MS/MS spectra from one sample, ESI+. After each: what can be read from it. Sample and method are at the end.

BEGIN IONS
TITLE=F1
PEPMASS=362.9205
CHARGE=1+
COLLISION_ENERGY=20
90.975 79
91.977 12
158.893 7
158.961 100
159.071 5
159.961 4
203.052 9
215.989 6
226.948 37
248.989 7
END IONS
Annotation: Likely salt cluster ion: C5H5O10Na6+. Estimated probability 0.94. Elutes at 21.1 min.

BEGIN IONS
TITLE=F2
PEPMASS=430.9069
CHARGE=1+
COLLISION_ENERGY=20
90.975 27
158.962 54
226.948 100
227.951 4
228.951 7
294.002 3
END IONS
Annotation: Reads as inorganic or metal-containing ion. Estimated probability 0.80. Elutes at 21.1 min.

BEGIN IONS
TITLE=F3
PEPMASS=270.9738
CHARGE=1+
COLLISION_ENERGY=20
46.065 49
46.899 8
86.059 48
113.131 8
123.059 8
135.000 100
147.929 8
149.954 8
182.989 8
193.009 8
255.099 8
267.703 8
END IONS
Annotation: Formula candidates: C10H8ClN2OS2+ (54% of fragment height). Fragments with one fitting formula: 46.065 C2H8N+. Elutes at 21.1 min.

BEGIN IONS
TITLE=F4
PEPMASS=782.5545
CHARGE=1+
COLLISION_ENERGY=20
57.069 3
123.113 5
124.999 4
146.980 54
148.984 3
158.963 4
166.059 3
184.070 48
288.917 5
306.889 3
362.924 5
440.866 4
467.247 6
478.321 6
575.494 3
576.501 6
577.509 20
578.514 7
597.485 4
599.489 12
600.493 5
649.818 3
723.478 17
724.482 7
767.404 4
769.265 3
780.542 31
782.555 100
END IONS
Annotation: Tentatively the lipid PC 34:2 (C42H80NO8P, [M+Na]+). The selected precursor is its M+2 isotope peak. Estimated probability 0.55. Elutes at 21.1 min.

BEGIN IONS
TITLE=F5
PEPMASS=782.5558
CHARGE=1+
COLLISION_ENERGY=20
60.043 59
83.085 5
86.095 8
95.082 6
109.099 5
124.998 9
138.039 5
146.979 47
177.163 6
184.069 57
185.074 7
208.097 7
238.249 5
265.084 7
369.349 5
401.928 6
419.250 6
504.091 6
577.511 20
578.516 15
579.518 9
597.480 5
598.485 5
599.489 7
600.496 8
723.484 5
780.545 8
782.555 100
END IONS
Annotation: Fragments with one fitting formula: 86.095 C5H12N+, 83.085 C6H11+, 60.043 C2H6NO+. The spectrum may be mixed. Elutes at 21.1 min.

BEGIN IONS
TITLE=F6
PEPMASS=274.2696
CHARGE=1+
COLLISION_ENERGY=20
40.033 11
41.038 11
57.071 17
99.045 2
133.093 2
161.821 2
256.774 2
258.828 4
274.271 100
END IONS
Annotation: Ion formula C16H36NO2+; adduct and structure open. This scan alone may not settle the call. Estimated probability 0.93. Elutes at 21.1 min.
Annotated peaks: 41.038 = C3H5+; 57.071 = C4H9+; 274.271 = C16H36NO2+ precursor

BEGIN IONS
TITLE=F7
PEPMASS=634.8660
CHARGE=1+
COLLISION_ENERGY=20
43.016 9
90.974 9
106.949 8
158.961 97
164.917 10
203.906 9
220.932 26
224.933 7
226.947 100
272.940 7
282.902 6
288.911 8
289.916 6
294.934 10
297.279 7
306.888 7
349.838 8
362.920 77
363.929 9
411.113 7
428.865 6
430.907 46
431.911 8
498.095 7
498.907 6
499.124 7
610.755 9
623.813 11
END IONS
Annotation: Reads as inorganic or metal-containing ion. Estimated probability 0.80. Elutes at 21.1 min.

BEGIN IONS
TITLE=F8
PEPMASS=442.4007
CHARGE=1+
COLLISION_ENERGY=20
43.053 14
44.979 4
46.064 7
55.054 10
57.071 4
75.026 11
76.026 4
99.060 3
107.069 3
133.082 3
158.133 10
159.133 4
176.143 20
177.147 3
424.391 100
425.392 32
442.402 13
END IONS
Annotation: Neutral losses: H2O to 424.391. Fragments with one fitting formula: 55.054 C4H7+, 46.064 C2H8N+, 43.053 C3H7+. Elutes at 21.1 min.

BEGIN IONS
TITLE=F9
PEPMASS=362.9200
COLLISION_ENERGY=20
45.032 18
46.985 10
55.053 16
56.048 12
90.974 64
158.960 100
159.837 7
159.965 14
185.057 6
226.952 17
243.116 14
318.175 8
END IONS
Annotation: Reads as inorganic or metal-containing ion. Estimated probability 0.65. Elutes at 21.1 min.

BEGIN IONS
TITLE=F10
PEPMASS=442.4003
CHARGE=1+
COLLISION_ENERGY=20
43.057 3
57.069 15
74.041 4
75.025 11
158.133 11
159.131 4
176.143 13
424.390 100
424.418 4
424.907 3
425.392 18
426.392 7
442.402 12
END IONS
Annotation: Formula candidates: C30H52NO+ (39% of fragment height). If right, neutral C30H51NO, [M+H]+. Assuming C30H52NO+: fragment formulas: 424.390 C30H50N+, 176.143 C12H18N+, 57.069 C4H9+. Neutral losses: H2O to 424.390. Elutes at 21.1 min.

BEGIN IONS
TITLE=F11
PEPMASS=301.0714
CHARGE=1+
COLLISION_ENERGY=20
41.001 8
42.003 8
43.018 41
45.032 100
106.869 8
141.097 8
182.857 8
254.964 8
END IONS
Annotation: Formula candidates: C16H14ClN2O2+ (57% of fragment height); C13H17O6S+ (57% of fragment height); C16H13O6+ (57% of fragment height). Fragments with one fitting formula: 45.032 C2H5O+, 43.018 C2H3O+, 41.001 C2HO+. Elutes at 21.1 min.

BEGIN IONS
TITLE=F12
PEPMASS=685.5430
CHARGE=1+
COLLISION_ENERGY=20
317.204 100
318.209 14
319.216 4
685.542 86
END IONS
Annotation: Likely formula C45H74O3 ([M+Na]+, ion C45H74NaO3+). Likely class: Steroids and steroid derivatives. Estimated probability 0.81. Elutes at 21.1 min.
Annotated peaks: 317.204 = C18H30NaO3+; 685.542 = C45H74NaO3+ precursor

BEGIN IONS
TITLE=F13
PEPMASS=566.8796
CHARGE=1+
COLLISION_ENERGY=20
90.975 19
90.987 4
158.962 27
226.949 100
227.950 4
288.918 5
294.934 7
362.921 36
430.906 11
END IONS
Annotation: Reads as inorganic or metal-containing ion. Estimated probability 0.80. Elutes at 21.1 min.

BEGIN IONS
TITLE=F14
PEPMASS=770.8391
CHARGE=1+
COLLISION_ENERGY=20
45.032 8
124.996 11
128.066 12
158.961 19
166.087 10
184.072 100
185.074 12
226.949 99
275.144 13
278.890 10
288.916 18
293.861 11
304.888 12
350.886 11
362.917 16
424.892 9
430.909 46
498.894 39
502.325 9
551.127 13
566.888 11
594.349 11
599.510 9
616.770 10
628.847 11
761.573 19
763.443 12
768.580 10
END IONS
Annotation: Likely salt cluster ion: C11H7O18F6Na10+. This scan alone may not settle the call. Estimated probability 0.87. Elutes at 21.1 min.

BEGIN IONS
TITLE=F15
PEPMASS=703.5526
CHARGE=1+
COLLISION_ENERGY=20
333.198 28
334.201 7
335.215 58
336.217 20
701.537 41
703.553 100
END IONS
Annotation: Likely formula C45H76O4 ([M+Na]+, ion C45H76NaO4+). This scan alone may not settle the call. Estimated probability 0.70. Elutes at 21.1 min.
Annotated peaks: 333.198 = C18H30NaO4+; 335.215 = C18H32NaO4+; 703.553 = C45H76NaO4+ precursor

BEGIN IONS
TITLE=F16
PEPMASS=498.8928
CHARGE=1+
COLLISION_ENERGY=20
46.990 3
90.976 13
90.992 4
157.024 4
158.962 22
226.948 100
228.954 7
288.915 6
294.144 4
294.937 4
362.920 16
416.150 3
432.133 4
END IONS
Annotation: Reads as inorganic or metal-containing ion. Estimated probability 0.80. Elutes at 21.1 min.

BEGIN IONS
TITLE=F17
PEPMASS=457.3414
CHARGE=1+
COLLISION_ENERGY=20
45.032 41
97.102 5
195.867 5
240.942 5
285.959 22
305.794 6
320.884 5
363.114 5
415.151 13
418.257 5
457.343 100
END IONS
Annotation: Fragments with one fitting formula: 97.102 C7H13+, 45.032 C2H5O+. Elutes at 21.1 min.

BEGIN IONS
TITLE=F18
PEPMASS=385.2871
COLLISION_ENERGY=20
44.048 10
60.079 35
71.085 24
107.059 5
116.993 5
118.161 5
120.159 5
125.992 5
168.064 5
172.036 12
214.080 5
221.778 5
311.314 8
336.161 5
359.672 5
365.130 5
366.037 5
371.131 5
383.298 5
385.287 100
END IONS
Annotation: Fragments with one fitting formula: 71.085 C5H11+, 60.079 C3H10N+, 44.048 C2H6N+. Elutes at 21.1 min.

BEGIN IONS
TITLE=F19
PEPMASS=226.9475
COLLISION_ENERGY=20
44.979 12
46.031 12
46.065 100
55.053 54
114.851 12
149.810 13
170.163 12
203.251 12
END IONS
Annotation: No annotation. Elutes at 21.1 min.

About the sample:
Source: Homo sapiens
MS platform: Bruker TIMS tof MS
Preparation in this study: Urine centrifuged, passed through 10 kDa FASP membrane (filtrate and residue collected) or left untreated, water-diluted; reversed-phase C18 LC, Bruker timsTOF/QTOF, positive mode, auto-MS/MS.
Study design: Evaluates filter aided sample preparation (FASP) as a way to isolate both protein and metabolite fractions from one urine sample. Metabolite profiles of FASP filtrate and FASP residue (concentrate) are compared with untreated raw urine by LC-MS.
Sample metadata: extract: untreated raw urine; material: urine; factor: Metabolite peak Area; chromatography: Reversed phase; Bruker Intensity Solo 1.8 C18-2 (2.1 × 100 mm 1.8 μm 90 Å)
Study: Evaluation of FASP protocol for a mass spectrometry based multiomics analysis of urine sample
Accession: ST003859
